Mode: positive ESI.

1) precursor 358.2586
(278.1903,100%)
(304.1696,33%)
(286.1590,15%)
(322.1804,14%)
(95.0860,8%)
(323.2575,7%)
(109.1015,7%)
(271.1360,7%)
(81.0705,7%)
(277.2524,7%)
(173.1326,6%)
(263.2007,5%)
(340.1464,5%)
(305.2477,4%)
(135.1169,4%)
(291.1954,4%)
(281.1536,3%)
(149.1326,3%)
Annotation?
Tentative composition C19H36NO5+. RT = 10.1 min

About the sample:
Source given for the study: environmental samples
Mass spectrometer: Q Exactive
Preparation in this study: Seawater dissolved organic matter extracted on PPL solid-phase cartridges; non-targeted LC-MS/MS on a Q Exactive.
Extract: PPL solid-phase extraction
Setting: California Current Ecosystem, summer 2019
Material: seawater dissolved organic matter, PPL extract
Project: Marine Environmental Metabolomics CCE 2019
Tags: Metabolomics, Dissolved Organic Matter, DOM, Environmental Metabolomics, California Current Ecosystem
